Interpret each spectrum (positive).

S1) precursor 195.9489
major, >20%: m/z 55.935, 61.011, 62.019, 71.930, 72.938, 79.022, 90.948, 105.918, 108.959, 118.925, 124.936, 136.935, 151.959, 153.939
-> Likely inorganic or metal-containing ion. Confidence 0.80. Retention time: 1.0 min.

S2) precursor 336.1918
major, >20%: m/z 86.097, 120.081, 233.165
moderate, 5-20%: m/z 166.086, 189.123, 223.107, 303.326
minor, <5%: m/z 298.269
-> [M+H]+ of C17H25N3O4; a weak lead is Leu-Phe-Gly, CC(C)CC(N)C(=O)NC(Cc1ccccc1)C(=O)NCC(=O)O or something close to it. Likely class: Polypeptides. Confidence 0.52. Retention time: 3.3 min.
Ranked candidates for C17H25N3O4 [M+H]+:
- Leu-Phe-Gly, CC(C)CC(N)C(=O)NC(Cc1ccccc1)C(=O)NCC(=O)O 0.38
- Ile-Phe-Gly, CCC(C)C(N)C(=O)NC(Cc1ccccc1)C(=O)NCC(=O)O 0.07
- something else 0.55
Peak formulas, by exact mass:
- 233.165 = C14H21N2O+ (loss of C3H5NO3)
- 223.107 = C11H15N2O3+ (loss of C6H11NO)
- 189.123 = C8H17N2O3+ (loss of C9H9NO)
- 166.086 = C9H12NO2+ (loss of C8H14N2O2)
- 120.081 = C8H10N+
- 86.097 = C5H12N+

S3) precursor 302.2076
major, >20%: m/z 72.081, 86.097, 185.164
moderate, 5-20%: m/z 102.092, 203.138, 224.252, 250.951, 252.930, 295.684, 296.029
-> [M+H]+ of C14H27N3O4; a weak lead is Ile-Val-Ala, CCC(C)C(N)C(=O)NC(C(=O)NC(C)C(=O)O)C(C)C or something close to it. Confidence 0.50. Retention time: 1.4 min.
Ranked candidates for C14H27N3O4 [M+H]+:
- Ile-Val-Ala, CCC(C)C(N)C(=O)NC(C(=O)NC(C)C(=O)O)C(C)C 0.24
- Val-Ile-Ala, CCC(C)C(NC(=O)C(N)C(C)C)C(=O)NC(C)C(=O)O 0.04
- Leu-Val-Ala, CC(C)CC(N)C(=O)NC(C(=O)NC(C)C(=O)O)C(C)C 0.03
- something else 0.69
Peak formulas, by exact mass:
- 185.164 = C10H21N2O+ (loss of C4H7NO3)
- 102.092 = C5H12NO+
- 86.097 = C5H12N+
- 72.081 = C4H10N+

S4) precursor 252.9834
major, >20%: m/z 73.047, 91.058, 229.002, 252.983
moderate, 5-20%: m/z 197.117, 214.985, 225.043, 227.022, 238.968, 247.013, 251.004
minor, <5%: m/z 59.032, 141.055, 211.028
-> Likely metal adduct ion. Confidence 0.91. Retention time: 0.2 min.

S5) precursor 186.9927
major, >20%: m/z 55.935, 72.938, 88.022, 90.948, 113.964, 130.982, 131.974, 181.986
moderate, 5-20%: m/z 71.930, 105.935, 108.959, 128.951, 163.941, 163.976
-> Likely inorganic or metal-containing ion. Confidence 0.80. Retention time: 1.6 min.

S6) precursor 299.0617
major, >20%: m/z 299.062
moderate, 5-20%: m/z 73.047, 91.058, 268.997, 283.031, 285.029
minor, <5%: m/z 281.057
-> Likely metal adduct ion. Confidence 0.52. Retention time: 0.8 min.

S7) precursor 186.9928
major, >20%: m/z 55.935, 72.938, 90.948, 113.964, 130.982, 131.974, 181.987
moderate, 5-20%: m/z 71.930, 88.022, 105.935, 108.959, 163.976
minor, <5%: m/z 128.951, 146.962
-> Likely inorganic or metal-containing ion. Confidence 0.80. Retention time: 0.4 min.

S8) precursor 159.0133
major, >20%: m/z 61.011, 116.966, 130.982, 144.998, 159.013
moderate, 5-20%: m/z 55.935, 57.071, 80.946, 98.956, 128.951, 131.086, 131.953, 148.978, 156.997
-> Likely inorganic or metal-containing ion. Confidence 0.80. Retention time: 1.0 min.

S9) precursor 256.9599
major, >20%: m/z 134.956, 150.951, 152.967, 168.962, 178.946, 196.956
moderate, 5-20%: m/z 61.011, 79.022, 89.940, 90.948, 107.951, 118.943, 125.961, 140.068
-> Likely inorganic or metal-containing ion. Confidence 0.80. Retention time: 1.0 min.

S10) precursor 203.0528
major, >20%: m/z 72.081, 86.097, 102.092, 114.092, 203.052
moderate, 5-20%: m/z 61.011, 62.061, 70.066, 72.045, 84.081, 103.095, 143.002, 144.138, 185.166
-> Fragments with one fitting formula: 72.045 C3H6NO+. Formula: undetermined. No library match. Retention time: 0.9 min.

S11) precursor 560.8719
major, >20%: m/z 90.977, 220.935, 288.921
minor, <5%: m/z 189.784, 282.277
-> Likely inorganic or metal-containing ion. Confidence 0.80. Retention time: 0.8 min.

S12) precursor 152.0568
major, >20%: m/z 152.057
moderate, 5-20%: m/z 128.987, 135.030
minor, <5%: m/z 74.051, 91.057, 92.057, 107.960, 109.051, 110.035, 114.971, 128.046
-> Composition C5H6N5O+; not identified further. Retention time: 1.3 min.

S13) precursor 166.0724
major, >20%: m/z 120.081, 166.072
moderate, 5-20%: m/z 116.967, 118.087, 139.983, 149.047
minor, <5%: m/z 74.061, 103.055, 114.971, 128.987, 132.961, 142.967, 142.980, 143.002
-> Composition C6H8N5O+; not identified further. A better scan would help confirm this. Much of the strong signal is not assigned to this ion. Retention time: 1.4 min.

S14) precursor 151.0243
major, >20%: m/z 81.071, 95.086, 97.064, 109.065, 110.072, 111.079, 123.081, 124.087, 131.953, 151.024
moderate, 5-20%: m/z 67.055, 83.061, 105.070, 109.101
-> Formula: undetermined. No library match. Retention time: 0.3 min.

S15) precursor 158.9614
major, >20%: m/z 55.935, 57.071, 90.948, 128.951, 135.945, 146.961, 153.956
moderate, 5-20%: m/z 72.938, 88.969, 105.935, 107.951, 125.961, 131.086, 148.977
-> Likely inorganic or metal-containing ion. Confidence 0.80. Retention time: 1.5 min.

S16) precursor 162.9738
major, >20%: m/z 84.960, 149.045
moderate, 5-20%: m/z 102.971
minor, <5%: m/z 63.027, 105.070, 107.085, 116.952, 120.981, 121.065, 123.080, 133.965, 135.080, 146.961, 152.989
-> Likely inorganic or metal-containing ion. Confidence 0.80. Retention time: 1.0 min.

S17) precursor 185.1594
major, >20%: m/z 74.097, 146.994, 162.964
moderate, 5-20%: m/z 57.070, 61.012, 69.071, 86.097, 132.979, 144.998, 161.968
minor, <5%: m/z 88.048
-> Formula: undetermined. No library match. Retention time: 1.0 min.

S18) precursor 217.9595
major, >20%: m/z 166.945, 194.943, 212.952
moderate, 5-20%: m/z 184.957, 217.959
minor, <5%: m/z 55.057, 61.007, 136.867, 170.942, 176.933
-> Likely inorganic or metal-containing ion. Confidence 0.80. Retention time: 1.4 min.

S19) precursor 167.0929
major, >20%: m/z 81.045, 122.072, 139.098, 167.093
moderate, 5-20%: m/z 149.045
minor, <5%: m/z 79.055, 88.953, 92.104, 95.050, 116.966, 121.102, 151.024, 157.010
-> Tentatively 4-amino-5-formamidomethyl-2-methylpyrimidine, Cc1ncc(CNC=O)c(N)n1 (C7H10N4O, [M+H]+). Confidence 0.64. Retention time: 0.9 min.
Ranked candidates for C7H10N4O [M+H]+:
- 4-amino-5-formamidomethyl-2-methylpyrimidine, Cc1ncc(CNC=O)c(N)n1 0.64
- something else 0.36
Peak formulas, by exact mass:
- 167.093 = C7H11N4O+ (precursor)
- 139.098 = C6H11N4+ (loss of CO)
- 122.072 = C6H8N3+ (loss of CH3NO)
- 81.045 = C4H5N2+ (loss of C3H6N2O)

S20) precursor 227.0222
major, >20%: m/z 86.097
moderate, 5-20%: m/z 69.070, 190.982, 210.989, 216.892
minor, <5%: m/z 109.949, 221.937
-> Fragments with one fitting formula: 69.070 C5H9+. Formula: undetermined. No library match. Retention time: 1.8 min.

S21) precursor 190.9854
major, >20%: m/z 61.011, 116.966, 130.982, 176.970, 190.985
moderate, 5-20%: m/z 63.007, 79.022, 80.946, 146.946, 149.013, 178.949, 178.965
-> Likely inorganic or metal-containing ion. Confidence 0.80. Retention time: 1.0 min.

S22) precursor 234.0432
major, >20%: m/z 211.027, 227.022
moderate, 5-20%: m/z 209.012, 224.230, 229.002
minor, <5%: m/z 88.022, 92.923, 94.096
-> Likely calcium adduct ion: CaC10H12NO3+. Confidence 0.56. Retention time: 0.1 min.

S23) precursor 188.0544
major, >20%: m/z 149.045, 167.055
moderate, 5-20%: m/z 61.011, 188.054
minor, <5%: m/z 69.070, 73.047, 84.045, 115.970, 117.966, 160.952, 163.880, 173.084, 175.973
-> Likely siloxane background ion. Confidence 0.95. Retention time: 1.0 min.

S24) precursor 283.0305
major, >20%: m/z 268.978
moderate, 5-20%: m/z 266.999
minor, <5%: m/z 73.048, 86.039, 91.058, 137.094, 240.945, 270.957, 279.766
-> Likely inorganic or metal-containing ion. Confidence 0.80. Retention time: 3.2 min.

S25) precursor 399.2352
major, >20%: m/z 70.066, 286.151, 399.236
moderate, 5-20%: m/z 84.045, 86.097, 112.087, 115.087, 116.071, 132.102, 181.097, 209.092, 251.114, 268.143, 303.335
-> [M+H]+ of C17H30N6O5; a weak lead is Pyroglutamylisoleucylarginine, CCC(C)C(NC(=O)C1CCC(=O)N1)C(=O)NC(CCCN=C(N)N)C(=O)O or something close to it. Confidence 0.60. Retention time: 2.5 min.
Peak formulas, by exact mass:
- 399.236 = C17H31N6O5+ (precursor)
- 286.151 = C11H20N5O4+ (loss of C6H11NO)
- 251.114 = C11H15N4O3+ (loss of C6H16N2O2)
- 209.092 = C10H13N2O3+ (loss of C7H18N4O2)
- 181.097 = C9H13N2O2+
- 132.102 = C6H14NO2+
- 116.071 = C5H10NO2+
- 115.087 = C5H11N2O+
- 112.087 = C5H10N3+
- 86.097 = C5H12N+
- 84.045 = C4H6NO+
- 70.066 = C4H8N+

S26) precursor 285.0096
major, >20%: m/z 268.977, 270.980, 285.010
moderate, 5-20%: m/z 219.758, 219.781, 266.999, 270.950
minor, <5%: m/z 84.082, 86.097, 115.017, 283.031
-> Likely inorganic or metal-containing ion. Confidence 0.80. Retention time: 1.8 min.

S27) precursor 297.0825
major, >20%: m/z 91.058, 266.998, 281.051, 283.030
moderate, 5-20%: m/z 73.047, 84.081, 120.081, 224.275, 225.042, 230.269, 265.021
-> Likely iron adduct ion: FeC10H25O4S+. Confidence 0.68. Retention time: 3.0 min.

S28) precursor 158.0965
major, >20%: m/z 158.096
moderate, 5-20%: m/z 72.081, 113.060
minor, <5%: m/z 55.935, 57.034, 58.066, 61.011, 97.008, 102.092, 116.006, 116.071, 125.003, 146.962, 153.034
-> Best ion formula, uncertain: C11H12N+. A better scan would help confirm this. Retention time: 0.9 min.

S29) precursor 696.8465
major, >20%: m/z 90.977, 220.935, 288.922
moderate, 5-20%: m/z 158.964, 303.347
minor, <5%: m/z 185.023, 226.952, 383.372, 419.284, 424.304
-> Likely inorganic or metal-containing ion. Confidence 0.80. Retention time: 0.8 min.

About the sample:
Source: Trichormus variabilis ATCC 29413
Instrument: Q Exactive HF
Preparation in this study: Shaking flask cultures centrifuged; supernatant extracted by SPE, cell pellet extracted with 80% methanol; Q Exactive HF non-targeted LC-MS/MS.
Sample: material: culture supernatant; setting: shaking flask culture; extract: solid phase extraction
Study: Non-targeted metabolomics with extracts of 20 cyanobacterial strains - contribution to microbeMASST
